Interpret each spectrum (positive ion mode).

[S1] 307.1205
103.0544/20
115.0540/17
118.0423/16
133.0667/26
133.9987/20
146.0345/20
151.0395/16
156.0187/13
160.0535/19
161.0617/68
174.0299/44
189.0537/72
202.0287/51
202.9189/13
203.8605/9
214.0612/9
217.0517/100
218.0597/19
Mass differences fit C6H10O4 to 161.0617. Small ions: 103.0544 C8H7+. It comes off at 24.8 min.

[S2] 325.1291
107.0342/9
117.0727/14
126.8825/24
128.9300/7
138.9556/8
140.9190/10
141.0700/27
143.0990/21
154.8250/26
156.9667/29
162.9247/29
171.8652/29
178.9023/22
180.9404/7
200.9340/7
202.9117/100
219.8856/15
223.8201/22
Small ions: 141.0700 C11H9+, 107.0342 C3H7O4+. It comes off at 26.3 min.

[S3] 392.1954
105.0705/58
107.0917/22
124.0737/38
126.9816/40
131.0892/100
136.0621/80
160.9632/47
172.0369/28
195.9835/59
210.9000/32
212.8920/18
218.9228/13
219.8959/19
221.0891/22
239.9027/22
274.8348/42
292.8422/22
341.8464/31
Small ions: 136.0621 C5H6N5+, 105.0705 C8H9+. Often a marker: 136.0621 (protonated adenine); isomers are possible. It comes off at 25.3 min.

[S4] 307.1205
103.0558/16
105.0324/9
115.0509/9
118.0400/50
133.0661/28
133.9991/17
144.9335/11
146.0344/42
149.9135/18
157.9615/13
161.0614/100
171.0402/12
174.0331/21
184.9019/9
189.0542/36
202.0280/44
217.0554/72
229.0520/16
Mass differences fit C6H10O4 to 161.0614. Small ions: 118.0400 C6H4N3+, 115.0509 C4H7N2O2+. It comes off at 27.7 min.

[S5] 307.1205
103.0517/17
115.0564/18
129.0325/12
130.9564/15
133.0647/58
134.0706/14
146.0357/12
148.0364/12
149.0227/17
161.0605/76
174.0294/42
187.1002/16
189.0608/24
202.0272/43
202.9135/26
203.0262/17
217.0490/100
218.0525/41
No confident match or formula. It comes off at 27.2 min.

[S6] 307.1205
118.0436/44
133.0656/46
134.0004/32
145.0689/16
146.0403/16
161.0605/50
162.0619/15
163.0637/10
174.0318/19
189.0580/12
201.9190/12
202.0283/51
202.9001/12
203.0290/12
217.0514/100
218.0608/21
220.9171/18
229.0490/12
Formula candidates: C17H15N4O2+ (48% of fragment height). It comes off at 25.2 min.

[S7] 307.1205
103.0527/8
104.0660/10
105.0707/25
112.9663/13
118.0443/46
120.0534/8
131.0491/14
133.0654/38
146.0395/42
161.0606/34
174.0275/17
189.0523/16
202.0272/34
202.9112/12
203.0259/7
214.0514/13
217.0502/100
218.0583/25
Mass differences fit C6H10O4 to 161.0606. Small ions: 105.0707 C8H9+. It comes off at 27.0 min.

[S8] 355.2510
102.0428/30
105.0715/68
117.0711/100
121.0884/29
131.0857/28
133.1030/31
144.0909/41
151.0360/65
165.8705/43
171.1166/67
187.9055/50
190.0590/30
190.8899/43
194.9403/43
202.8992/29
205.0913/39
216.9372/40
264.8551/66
Ion formula probably C20H35O5+. This scan alone may not settle the call. Some main peaks are unassigned, so the spectrum may be mixed. It comes off at 27.3 min.

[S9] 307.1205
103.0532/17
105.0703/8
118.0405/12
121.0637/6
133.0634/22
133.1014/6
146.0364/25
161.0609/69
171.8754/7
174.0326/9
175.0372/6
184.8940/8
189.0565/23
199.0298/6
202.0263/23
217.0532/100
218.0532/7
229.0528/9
Mass differences fit C6H10O4 to 161.0609. Small ions: 133.1014 C10H13+, 118.0405 C6H4N3+, 105.0703 C8H9+. It comes off at 26.9 min.

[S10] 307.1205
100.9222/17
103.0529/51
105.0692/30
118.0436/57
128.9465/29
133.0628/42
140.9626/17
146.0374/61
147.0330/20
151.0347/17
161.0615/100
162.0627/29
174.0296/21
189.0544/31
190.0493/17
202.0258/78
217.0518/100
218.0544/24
Mass differences fit C6H10O4 to 161.0615. It comes off at 26.5 min.

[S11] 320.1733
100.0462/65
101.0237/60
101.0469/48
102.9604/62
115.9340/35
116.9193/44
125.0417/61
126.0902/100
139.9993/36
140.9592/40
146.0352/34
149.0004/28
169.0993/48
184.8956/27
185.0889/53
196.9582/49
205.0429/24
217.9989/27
Small ions: 146.0352 C7H4N3O+, 101.0237 C4H5O3+. It comes off at 25.2 min.

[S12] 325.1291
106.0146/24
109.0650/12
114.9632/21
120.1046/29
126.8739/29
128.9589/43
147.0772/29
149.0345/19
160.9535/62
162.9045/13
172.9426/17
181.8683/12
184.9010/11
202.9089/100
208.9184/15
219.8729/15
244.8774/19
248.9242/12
Small ions: 147.0772 C5H11N2O3+, 109.0650 C7H9O+. It comes off at 27.6 min.

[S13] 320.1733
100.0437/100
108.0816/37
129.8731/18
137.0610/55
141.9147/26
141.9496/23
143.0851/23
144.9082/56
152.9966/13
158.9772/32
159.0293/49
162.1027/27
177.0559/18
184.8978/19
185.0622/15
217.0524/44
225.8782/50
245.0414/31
Small ions: 108.0816 C7H10N+. It comes off at 25.1 min.

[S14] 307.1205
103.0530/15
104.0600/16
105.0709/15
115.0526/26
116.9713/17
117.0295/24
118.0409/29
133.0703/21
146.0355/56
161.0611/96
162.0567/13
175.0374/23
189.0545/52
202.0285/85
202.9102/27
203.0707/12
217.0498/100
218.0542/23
Mass differences fit C6H10O4 to 161.0611. Small ions: 118.0409 C6H4N3+. It comes off at 25.4 min.

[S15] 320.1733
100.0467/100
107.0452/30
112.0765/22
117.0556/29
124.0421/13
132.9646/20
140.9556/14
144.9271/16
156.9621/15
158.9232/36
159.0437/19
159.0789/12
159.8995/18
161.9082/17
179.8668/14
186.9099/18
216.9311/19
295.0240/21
Small ions: 117.0556 C5H9O3+, 112.0765 C6H10NO+. It comes off at 26.4 min.

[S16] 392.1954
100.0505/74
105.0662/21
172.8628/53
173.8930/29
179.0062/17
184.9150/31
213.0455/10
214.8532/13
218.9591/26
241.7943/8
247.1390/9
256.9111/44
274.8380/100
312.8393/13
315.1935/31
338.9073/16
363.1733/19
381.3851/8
Small ions: 105.0662 C3H9N2O2+, 100.0505 C3H6N3O+. It comes off at 26.1 min.

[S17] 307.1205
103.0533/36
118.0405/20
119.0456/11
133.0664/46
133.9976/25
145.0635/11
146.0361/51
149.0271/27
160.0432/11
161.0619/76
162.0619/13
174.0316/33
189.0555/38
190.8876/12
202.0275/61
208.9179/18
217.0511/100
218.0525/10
Mass differences fit C6H10O4 to 161.0619. Small ions: 118.0405 C6H4N3+. It comes off at 27.6 min.

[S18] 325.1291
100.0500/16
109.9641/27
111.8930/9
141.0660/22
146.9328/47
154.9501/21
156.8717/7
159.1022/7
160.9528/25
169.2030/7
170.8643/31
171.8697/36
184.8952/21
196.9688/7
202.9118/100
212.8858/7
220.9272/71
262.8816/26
Small ions: 159.1022 C8H15O3+, 141.0660 C6H9N2O2+. It comes off at 25.3 min.

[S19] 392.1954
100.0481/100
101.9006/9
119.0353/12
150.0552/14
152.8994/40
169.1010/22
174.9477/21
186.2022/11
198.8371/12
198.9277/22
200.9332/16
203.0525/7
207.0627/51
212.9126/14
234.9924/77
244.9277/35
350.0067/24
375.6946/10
Small ions: 150.0552 C8H8NO2+, 119.0353 C5H3N4+. It comes off at 27.1 min.

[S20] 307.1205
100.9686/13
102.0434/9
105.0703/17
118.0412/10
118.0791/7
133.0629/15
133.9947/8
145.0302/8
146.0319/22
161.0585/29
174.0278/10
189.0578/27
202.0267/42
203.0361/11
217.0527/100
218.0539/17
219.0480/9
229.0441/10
Small ions: 105.0703 C8H9+. It comes off at 26.3 min.

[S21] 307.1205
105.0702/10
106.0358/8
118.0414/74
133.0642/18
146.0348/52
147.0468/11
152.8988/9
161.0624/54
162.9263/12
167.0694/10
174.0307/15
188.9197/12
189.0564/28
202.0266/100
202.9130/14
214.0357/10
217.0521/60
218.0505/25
Mass differences fit C6H10O4 to 161.0624. Small ions: 105.0702 C8H9+. It comes off at 25.8 min.

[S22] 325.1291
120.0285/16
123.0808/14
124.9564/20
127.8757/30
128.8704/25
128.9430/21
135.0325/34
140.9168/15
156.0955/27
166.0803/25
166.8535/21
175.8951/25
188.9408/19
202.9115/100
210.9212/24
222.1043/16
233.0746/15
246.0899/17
Small ions: 123.0808 C8H11O+. It comes off at 26.3 min.

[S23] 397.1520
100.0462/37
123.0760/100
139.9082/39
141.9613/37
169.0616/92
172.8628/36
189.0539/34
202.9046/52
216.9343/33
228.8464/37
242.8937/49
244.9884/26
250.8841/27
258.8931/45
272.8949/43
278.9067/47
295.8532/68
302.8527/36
Small ions: 169.0616 C7H9N2O3+. It comes off at 25.0 min.

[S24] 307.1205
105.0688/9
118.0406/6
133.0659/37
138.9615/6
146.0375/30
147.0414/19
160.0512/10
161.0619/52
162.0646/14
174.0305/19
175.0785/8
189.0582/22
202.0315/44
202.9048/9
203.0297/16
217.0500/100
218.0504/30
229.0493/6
Mass differences fit C6H10O4 to 161.0619. Small ions: 118.0406 C6H4N3+. It comes off at 24.8 min.

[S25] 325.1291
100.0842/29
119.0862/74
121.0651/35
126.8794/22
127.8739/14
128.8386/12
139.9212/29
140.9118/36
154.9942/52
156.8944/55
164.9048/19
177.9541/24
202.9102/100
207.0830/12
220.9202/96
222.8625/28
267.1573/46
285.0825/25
Small ions: 121.0651 C8H9O+, 119.0862 C9H11+. It comes off at 27.2 min.

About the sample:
Listed for the study as a whole: Human, Rat, Mouse, Monkey
Mass spectrometer: 6530 QTOF/MS
Material: liver microsomes
Time: 4 h
Title: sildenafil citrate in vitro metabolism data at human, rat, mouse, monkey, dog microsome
